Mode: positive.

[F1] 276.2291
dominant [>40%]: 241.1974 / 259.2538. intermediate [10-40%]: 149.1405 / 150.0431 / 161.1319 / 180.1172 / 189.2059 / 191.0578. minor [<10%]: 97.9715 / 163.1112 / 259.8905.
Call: Ion formula C16H31NNaO+; adduct and structure open. This ion alone may not settle the call. Some main peaks are unassigned, so the spectrum may be mixed. Elutes at 19.6 min.

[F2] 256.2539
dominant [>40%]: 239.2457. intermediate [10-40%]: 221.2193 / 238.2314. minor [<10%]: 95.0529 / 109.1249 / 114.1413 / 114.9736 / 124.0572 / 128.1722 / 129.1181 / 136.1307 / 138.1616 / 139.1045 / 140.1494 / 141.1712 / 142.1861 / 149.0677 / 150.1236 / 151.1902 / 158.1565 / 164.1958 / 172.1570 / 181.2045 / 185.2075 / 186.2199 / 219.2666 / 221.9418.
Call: Best ion formula, uncertain: C16H32NO+. What was isolated is the M+2 isotope of that ion. Elutes at 19.7 min.

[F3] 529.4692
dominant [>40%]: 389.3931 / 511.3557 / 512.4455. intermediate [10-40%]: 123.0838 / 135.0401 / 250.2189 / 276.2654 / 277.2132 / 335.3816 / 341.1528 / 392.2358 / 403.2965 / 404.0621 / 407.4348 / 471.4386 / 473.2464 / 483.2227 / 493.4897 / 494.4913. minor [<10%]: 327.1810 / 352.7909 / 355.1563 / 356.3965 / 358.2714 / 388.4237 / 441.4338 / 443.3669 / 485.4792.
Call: Ion formula C32H62N2NaO2+; adduct and structure open. This ion alone may not settle the call. Some main peaks are unassigned, so the spectrum may be mixed. Elutes at 19.7 min.

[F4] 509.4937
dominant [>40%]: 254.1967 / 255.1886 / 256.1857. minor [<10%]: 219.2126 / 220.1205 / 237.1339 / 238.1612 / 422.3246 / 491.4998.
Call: Best ion formula, uncertain: C32H63N2O2+. What was isolated is the M+2 isotope of that ion. Elutes at 19.7 min.

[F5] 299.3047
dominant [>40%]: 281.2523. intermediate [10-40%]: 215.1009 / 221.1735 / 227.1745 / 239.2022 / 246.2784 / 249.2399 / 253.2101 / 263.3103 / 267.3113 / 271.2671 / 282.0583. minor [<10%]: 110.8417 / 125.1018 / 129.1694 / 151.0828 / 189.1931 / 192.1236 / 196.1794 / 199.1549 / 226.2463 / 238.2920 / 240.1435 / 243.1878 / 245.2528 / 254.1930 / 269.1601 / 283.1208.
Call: Best ion formula, uncertain: C18H39N2O+. A better scan would help confirm this. Some main peaks are unassigned, so the spectrum may be mixed. Elutes at 19.7 min.

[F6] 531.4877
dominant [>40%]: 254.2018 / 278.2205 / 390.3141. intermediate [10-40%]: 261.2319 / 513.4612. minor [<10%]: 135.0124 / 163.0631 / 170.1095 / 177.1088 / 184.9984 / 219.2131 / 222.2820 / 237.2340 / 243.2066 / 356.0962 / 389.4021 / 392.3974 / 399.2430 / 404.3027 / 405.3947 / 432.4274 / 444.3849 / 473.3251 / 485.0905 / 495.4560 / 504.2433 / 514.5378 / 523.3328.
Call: Best ion formula, uncertain: C34H63N2O2+. A better scan would help confirm this. Some main peaks are unassigned, so the spectrum may be mixed. Elutes at 19.8 min.

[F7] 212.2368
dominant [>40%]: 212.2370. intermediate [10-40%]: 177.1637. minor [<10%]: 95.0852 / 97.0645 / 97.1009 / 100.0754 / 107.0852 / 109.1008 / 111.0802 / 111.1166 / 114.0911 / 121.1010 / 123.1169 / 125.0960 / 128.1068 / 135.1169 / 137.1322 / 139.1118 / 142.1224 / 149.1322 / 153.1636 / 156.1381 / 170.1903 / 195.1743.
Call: Low-mass fragments fit 170.1903 C11H24N+, 153.1636 C11H21+, 111.1166 C8H15+, 97.1009 C7H13+. No confident formula. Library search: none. Elutes at 19.8 min.

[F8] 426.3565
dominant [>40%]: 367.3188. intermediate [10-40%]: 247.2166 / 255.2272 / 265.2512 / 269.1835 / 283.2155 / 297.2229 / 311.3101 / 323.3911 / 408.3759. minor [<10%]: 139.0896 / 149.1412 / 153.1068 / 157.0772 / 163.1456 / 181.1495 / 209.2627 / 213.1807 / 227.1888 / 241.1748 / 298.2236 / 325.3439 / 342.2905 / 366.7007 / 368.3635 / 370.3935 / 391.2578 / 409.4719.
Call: Best ion formula, uncertain: C25H48NO4+. Elutes at 19.8 min.

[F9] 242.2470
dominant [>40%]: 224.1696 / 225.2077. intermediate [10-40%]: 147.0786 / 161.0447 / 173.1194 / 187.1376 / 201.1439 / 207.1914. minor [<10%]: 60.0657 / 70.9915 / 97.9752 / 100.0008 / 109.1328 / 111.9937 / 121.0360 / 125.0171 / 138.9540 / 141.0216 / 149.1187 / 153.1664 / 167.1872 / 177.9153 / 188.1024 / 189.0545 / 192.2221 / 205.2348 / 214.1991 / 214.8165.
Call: Best ion formula, uncertain: C15H32NO+. Some main peaks are unassigned, so the spectrum may be mixed. Elutes at 19.9 min.

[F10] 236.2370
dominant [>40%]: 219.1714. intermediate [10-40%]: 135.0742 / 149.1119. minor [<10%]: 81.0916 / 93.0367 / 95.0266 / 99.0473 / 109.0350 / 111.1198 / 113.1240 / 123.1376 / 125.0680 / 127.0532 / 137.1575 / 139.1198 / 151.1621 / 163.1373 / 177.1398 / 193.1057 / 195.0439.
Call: Best ion formula, uncertain: C16H30N+. A better scan would help confirm this. Some main peaks are unassigned, so the spectrum may be mixed. Elutes at 19.9 min.

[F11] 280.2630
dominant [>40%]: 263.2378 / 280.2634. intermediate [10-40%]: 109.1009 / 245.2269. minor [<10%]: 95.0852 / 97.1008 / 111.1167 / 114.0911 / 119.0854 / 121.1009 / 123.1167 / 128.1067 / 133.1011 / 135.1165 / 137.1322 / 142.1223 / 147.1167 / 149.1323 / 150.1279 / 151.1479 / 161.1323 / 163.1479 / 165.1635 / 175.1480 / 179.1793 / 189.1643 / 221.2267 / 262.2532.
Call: Ion formula C18H34NO+; adduct and structure open. Elutes at 20.0 min.
Peaks: 95.0852 C7H11+ | 97.1008 C7H13+ | 109.1009 C8H13+ | 111.1167 C8H15+ | 114.0911 C6H12NO+ | 119.0854 C9H11+ | 121.1009 C9H13+ | 123.1167 C9H15+ | 128.1067 C7H14NO+ | 133.1011 C10H13+ | 135.1165 C10H15+ | 137.1322 C10H17+ | 142.1223 C8H16NO+ | 147.1167 C11H15+ | 149.1323 C11H17+ | 150.1279 C10H16N+ | 151.1479 C11H19+ | 163.1479 C12H19+ | 165.1635 C12H21+ | 179.1793 C13H23+ | 221.2267 C16H29+ (loss of C2H5NO) | 245.2269 C18H29+ (loss of H2O + NH3) | 262.2532 C18H32N+ (loss of H2O) | 280.2634 precursor

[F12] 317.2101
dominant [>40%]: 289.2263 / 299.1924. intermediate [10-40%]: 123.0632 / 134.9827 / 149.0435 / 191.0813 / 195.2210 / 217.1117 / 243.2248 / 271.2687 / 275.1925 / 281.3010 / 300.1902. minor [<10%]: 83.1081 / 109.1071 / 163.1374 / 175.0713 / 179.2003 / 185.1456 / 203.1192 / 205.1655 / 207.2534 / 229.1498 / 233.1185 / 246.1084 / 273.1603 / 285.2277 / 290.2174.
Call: Ion formula C20H29O3+; adduct and structure open. A better scan would help confirm this. Some main peaks are unassigned, so the spectrum may be mixed. Elutes at 20.0 min.

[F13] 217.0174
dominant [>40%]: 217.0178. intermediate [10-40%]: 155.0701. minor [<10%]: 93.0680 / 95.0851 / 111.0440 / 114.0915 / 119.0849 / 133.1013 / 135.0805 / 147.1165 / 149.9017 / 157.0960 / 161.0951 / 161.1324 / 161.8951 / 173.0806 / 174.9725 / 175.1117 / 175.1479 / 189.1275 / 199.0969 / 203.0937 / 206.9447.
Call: Low-mass fragments fit 111.0440 C6H7O2+. No confident formula. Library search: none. Elutes at 20.1 min.

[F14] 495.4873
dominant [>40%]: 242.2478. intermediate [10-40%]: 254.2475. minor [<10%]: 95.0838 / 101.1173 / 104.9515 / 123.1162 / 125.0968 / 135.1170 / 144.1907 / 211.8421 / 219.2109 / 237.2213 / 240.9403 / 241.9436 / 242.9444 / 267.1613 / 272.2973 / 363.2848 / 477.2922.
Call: Best ion formula, uncertain: C31H63N2O2+. Elutes at 20.1 min.
Peaks: 219.2109 C16H27+ | 237.2213 C16H29O+ | 242.2478 C15H32NO+ | 254.2475 C16H32NO+
Candidates for C31H62N2O2 [M+H]+, with the chance of each: 0.24 N-[(pentadecanoylamino)methyl]pentadecanamide, CCCCCCCCCCCCCCC(=O)NCNC(=O)CCCCCCCCCCCCCC | 0.76 other

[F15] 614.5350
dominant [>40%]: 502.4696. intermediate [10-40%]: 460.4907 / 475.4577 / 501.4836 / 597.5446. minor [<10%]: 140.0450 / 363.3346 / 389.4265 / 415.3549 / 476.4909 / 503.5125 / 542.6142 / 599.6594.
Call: Reads as inorganic or metal-containing ion. A better scan would help confirm this. Elutes at 20.1 min.

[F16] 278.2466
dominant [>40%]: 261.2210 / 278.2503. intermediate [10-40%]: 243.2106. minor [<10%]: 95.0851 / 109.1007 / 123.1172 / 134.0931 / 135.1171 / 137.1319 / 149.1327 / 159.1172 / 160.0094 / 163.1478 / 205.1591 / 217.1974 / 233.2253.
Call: Neutral losses: NH3 to 261.2210, H2O + NH3 to 243.2106. Tentative formulas, best first: C18H32NO+ (score 0.89, explains 84%). If right, neutral C18H31NO, [M+H]+. Assuming C18H32NO+: peaks explained: 261.2210 C18H29O+, 243.2106 C18H27+, 233.2253 C17H29+, 205.1591 C14H21O+, 163.1478 C12H19+, 149.1327 C11H17+, 137.1319 C10H17+, 135.1171 C10H15+, 123.1172 C9H15+, 109.1007 C8H13+, 95.0851 C7H11+. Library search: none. Elutes at 20.2 min.

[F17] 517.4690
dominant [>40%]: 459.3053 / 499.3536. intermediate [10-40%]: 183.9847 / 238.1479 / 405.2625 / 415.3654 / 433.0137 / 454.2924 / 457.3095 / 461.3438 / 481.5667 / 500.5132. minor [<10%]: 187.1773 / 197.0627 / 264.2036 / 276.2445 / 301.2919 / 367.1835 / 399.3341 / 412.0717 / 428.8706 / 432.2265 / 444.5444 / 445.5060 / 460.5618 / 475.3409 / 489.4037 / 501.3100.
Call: Best ion formula, uncertain: C31H62N2NaO2+. This ion alone may not settle the call. Some main peaks are unassigned, so the spectrum may be mixed. Elutes at 20.3 min.

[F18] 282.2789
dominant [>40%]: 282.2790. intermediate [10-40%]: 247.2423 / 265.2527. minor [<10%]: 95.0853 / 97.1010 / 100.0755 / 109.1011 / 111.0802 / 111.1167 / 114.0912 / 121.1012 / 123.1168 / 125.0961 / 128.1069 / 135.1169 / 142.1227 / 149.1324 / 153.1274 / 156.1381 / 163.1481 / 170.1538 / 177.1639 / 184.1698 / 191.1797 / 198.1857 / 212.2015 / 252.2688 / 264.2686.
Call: Tentatively the lipid FA 18:1 amide (C18H35NO, [M+H]+). Elutes at 20.3 min.
Peaks: 95.0853 C7H11+ | 97.1010 C7H13+ | 100.0755 C5H10NO+ | 109.1011 C8H13+ | 111.0802 C7H11O+ | 111.1167 C8H15+ | 114.0912 C6H12NO+ | 121.1012 C9H13+ | 123.1168 C9H15+ | 125.0961 C8H13O+ | 128.1069 C7H14NO+ | 135.1169 C10H15+ | 142.1227 C8H16NO+ | 149.1324 C11H17+ | 153.1274 C10H17O+ | 156.1381 C9H18NO+ | 170.1538 C10H20NO+ | 184.1698 C11H22NO+ (loss of C7H14) | 198.1857 C12H24NO+ (loss of C6H12) | 212.2015 C13H26NO+ (loss of C5H10) | 247.2423 C18H31+ (loss of H2O + NH3) | 252.2688 C17H34N+ (loss of CH2O) | 264.2686 C18H34N+ (loss of H2O) | 265.2527 C18H33O+ (loss of NH3) | 282.2790 precursor

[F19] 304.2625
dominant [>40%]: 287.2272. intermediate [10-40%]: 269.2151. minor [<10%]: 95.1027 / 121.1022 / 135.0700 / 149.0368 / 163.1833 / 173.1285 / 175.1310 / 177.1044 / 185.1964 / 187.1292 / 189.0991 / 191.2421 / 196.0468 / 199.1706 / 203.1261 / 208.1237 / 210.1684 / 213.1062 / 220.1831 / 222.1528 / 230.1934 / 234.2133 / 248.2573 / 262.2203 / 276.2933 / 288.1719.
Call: Ion formula C20H34NO+; adduct and structure open. A better scan would help confirm this. Elutes at 20.3 min.

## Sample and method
Source: Homo sapiens
Acquired on: LTQ Orbitrap Velos
Preparation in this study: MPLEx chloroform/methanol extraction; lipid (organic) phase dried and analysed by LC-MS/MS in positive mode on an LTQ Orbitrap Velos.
Sample: treatment: MERS-CoV delta16 mutant infection; method: lipidomics, positive mode; time: 7 hours; material: Calu-3 2B4 cells
Project: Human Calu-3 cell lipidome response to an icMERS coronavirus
